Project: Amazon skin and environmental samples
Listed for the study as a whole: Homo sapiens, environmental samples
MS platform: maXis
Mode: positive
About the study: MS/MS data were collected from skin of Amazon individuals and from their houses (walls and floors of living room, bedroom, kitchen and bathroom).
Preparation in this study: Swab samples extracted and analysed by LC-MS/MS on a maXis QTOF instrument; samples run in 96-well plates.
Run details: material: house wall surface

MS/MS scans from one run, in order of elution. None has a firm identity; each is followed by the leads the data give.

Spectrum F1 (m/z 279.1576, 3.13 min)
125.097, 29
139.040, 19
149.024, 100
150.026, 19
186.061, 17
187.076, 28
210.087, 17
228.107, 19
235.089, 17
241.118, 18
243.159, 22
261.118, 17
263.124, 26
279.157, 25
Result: Ion formula probably C14H24NaO4+.

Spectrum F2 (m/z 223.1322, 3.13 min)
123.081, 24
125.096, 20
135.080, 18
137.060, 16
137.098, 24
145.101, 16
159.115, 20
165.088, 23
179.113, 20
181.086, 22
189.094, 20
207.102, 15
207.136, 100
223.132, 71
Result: Ion formula probably C13H19O3+.

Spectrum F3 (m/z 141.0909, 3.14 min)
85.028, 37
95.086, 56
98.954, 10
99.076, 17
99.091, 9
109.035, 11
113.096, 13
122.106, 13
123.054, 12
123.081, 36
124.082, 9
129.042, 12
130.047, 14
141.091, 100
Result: Composition C8H13O2+; not identified further.

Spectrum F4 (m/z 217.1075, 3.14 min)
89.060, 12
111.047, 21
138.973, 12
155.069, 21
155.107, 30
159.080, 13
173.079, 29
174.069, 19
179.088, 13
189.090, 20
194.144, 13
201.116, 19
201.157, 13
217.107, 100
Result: Ion formula probably C10H17O5+. Some main peaks are unassigned, so the spectrum may be mixed.

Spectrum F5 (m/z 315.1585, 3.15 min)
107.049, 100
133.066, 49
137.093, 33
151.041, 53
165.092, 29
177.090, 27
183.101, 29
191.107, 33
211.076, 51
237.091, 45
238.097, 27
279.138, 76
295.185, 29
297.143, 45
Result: Likely formula C19H22O4 ([M+H]+, ion C19H23O4+).

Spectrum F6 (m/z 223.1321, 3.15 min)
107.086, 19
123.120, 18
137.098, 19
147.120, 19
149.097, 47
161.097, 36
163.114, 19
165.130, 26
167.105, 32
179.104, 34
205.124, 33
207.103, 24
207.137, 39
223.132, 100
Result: Ion formula probably C13H19O3+.

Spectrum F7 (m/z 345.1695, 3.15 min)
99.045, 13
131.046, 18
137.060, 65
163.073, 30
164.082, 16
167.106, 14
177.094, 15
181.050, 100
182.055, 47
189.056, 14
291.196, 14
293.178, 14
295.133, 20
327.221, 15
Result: Composition C20H25O5+; not identified further.

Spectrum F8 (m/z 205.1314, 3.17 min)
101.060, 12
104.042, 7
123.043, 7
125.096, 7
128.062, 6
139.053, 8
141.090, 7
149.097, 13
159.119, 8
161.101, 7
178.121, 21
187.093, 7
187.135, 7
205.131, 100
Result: Ion formula probably C10H18N2NaO+. Another ion of the same compound would help confirm this.

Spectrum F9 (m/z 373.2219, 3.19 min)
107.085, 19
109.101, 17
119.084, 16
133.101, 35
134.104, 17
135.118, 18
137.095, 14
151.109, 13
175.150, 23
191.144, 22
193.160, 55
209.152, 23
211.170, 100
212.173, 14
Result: Likely formula C19H32O7 ([M+H]+, ion C19H33O7+). A better scan would help confirm this. Confidence 0.77.
Fragment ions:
  211.170 = C13H23O2+
  193.160 = C13H21O+
  135.118 = C10H15+
  133.101 = C10H13+
  109.101 = C8H13+
  107.085 = C8H11+

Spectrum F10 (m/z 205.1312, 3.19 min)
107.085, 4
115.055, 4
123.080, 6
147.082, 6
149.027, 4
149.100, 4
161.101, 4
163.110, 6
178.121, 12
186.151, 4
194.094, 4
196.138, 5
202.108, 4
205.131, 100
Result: Composition C10H18N2NaO+; not identified further. Another ion of the same compound would help confirm this.

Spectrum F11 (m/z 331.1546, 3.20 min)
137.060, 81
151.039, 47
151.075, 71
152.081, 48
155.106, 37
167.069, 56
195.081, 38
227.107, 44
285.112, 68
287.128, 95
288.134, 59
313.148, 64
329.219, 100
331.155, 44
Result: Likely formula C19H22O5 ([M+H]+, ion C19H23O5+).

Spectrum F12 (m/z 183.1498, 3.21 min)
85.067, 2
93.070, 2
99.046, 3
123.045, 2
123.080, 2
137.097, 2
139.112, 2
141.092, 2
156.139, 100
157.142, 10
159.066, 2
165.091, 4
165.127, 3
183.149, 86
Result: Likely formula C10H18N2O ([M+H]+, ion C10H19N2O+). A better scan would help confirm this. Confidence 0.90.
Fragment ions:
  183.149 = C10H19N2O+ (precursor)
  156.139 = C9H18NO+

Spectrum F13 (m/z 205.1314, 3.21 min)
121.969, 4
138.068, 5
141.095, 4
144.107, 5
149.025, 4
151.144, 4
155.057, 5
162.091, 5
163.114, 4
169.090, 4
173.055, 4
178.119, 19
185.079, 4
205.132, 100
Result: Composition C10H18N2NaO+; not identified further. Another ion of the same compound would help confirm this.

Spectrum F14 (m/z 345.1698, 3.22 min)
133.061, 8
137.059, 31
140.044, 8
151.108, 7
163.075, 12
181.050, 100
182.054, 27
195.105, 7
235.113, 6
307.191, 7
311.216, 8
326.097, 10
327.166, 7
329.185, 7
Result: Likely formula C20H24O5 ([M+H]+, ion C20H25O5+). Confidence 0.82.
Candidates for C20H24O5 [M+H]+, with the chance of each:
  3,4-Divanillyltetrahydrofuran, COc1cc(CC2COCC2Cc2ccc(O)c(OC)c2)ccc1O, p=0.13
  oleiferin-f, COc1cc(CC(C)C(C)C(O)c2ccc3c(c2)OCO3)ccc1O, p=0.06
  COc1cc(C(O)C(C)C(C)Cc2ccc3c(c2)OCO3)ccc1O, p=0.03
  none of these, p=0.78
Fragment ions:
  235.113 = C17H15O+
  181.050 = C9H9O4+
  163.075 = C10H11O2+
  137.059 = C8H9O2+

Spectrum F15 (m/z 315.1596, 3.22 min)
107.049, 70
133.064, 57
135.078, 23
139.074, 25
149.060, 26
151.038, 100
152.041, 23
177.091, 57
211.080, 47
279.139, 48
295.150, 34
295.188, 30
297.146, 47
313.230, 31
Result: Likely formula C19H22O4 ([M+H]+, ion C19H23O4+). Some main peaks are unassigned, so the spectrum may be mixed.

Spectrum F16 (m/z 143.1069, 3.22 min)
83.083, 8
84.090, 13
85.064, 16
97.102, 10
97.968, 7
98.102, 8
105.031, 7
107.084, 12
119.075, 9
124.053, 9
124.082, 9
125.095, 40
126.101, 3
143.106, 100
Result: Composition C8H15O2+; not identified further. A better scan would help confirm this.

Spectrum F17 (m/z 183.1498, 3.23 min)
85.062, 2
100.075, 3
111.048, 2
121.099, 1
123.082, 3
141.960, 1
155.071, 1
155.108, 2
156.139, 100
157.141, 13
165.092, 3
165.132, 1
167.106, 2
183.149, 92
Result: Composition C10H19N2O+; not identified further. A better scan would help confirm this. Confidence 0.95.
Fragment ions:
  183.149 = C10H19N2O+ (precursor)
  156.139 = C9H18NO+

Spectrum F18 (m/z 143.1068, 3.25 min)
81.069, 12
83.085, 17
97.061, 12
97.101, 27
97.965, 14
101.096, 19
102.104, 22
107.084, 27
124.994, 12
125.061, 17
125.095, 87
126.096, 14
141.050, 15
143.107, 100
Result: Likely formula C8H14O2 ([M+H]+, ion C8H15O2+).

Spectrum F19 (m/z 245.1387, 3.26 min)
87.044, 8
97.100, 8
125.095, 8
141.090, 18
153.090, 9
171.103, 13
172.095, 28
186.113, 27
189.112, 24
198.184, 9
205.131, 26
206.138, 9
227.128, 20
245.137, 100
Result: Composition C12H21O5+; not identified further. A better scan would help confirm this.

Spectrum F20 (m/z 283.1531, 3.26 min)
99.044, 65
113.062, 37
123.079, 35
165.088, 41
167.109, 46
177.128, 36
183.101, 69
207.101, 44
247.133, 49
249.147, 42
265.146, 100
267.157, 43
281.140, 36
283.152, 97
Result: Ion formula probably C15H23O5+.

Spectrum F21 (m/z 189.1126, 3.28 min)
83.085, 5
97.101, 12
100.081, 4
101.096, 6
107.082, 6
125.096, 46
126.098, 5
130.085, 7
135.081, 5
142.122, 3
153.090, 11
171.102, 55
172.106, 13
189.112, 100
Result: Likely formula C9H16O4 ([M+H]+, ion C9H17O4+). A better scan would help confirm this. Confidence 0.83.
Candidates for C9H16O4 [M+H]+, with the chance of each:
  Azelaic acid, O=C(O)CCCCCCCC(=O)O, p=0.29
  none of these, p=0.71
Fragment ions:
  189.112 = C9H17O4+ (precursor)
  171.102 = C9H15O3+
  135.081 = C9H11O+
  125.096 = C8H13O+
  101.096 = C6H13O+
  97.101 = C7H13+
  83.085 = C6H11+

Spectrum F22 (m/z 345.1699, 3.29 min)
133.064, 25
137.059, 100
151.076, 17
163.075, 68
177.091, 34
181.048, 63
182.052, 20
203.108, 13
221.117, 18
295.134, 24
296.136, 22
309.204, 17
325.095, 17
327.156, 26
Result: Composition C20H25O5+; not identified further. Confidence 1.00.
Candidates, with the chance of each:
  Secoisolariciresinol, COc1cc(CC(CO)C(CO)Cc2ccc(O)c(OC)c2)ccc1O as [M+H-H2O]+, p=0.30
  COc1cc(C2Oc3c(OC)cc(CCCO)cc3C2C)ccc1O as [M+H]+, p=0.07
  Tetrahydrodehydrodiconiferyl alcohol, COc1cc(CC(CO)c2cc(CCCO)cc(OC)c2O)ccc1O as [M+H-H2O]+, p=0.04
  none of these, p=0.59
Fragment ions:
  295.134 = C19H19O3+
  221.117 = C13H17O3+
  203.108 = C13H15O2+
  177.091 = C11H13O2+
  163.075 = C10H11O2+
  151.076 = C9H11O2+
  137.059 = C8H9O2+
  133.064 = C9H9O+

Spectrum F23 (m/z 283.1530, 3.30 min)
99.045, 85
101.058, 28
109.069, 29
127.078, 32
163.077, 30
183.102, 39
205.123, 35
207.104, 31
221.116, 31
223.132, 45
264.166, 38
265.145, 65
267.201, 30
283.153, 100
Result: Ion formula probably C15H23O5+.

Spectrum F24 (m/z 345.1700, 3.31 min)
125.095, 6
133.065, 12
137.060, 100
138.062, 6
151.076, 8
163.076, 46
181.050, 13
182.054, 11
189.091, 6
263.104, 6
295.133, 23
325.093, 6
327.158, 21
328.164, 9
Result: Tentatively Secoisolariciresinol, COc1cc(CC(CO)C(CO)Cc2ccc(O)c(OC)c2)ccc1O (C20H26O6, [M+H-H2O]+). Likely class: Dibenzylbutane lignans. Confidence 0.57.
Candidates, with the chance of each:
  Secoisolariciresinol, COc1cc(CC(CO)C(CO)Cc2ccc(O)c(OC)c2)ccc1O as [M+H-H2O]+, p=0.57
  3,4-Divanillyltetrahydrofuran, COc1cc(CC2COCC2Cc2ccc(O)c(OC)c2)ccc1O as [M+H]+, p=0.20
  none of these, p=0.23
Fragment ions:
  327.158 = C20H23O4+
  295.133 = C19H19O3+
  189.091 = C12H13O2+
  181.050 = C9H9O4+
  163.076 = C10H11O2+
  151.076 = C9H11O2+
  137.060 = C8H9O2+
  133.065 = C9H9O+
  125.095 = C8H13O+

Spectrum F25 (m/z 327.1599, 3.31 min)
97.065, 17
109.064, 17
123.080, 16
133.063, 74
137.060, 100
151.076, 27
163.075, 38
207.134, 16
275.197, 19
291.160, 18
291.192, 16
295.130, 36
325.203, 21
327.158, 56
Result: Composition C20H23O4+; not identified further. May be an in-source fragment.

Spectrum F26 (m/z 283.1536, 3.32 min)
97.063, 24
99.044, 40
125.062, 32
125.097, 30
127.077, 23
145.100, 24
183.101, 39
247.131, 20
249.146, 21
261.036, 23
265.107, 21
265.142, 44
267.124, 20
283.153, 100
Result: Composition C15H23O5+; not identified further. A better scan would help confirm this.

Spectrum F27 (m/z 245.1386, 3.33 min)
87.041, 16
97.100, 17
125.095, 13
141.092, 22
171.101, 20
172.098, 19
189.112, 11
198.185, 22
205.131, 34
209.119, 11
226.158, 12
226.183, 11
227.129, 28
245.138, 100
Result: Composition C12H21O5+; not identified further. A better scan would help confirm this.

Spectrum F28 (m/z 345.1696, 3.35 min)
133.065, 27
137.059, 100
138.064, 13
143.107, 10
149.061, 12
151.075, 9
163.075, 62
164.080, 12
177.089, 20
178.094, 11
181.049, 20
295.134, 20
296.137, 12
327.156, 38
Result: Tentatively Secoisolariciresinol, COc1cc(CC(CO)C(CO)Cc2ccc(O)c(OC)c2)ccc1O (C20H26O6, [M+H-H2O]+). Likely class: Dibenzylbutane lignans. Confidence 0.56.
Candidates, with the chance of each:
  Secoisolariciresinol, COc1cc(CC(CO)C(CO)Cc2ccc(O)c(OC)c2)ccc1O as [M+H-H2O]+, p=0.56
  3,4-Divanillyltetrahydrofuran, COc1cc(CC2COCC2Cc2ccc(O)c(OC)c2)ccc1O as [M+H]+, p=0.20
  none of these, p=0.24
Fragment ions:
  295.134 = C19H19O3+
  181.049 = C9H9O4+
  163.075 = C10H11O2+
  151.075 = C9H11O2+
  143.107 = C8H15O2+
  137.059 = C8H9O2+
  133.065 = C9H9O+

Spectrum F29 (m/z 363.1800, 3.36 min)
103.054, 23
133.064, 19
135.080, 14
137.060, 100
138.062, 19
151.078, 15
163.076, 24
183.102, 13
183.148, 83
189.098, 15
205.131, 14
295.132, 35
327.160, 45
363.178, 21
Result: Tentatively Secoisolariciresinol, COc1cc(CC(CO)C(CO)Cc2ccc(O)c(OC)c2)ccc1O or a related isomer (C20H26O6, [M+H]+). Confidence 0.65.
Candidates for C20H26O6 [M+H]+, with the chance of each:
  Secoisolariciresinol, COc1cc(CC(CO)C(CO)Cc2ccc(O)c(OC)c2)ccc1O, p=0.32
  COc1cc(CC(CO)C(CO)Cc2ccc(O)c(CO)c2)ccc1O, p=0.08
  Tetrahydrodehydrodiconiferyl alcohol, COc1cc(CC(CO)c2cc(CCCO)cc(OC)c2O)ccc1O, p=0.06
  none of these, p=0.54
Fragment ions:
  363.178 = C20H27O6+ (precursor)
  327.160 = C20H23O4+
  295.132 = C19H19O3+
  183.102 = C10H15O3+
  163.076 = C10H11O2+
  137.060 = C8H9O2+
  135.080 = C9H11O+
  133.064 = C9H9O+
  103.054 = C8H7+
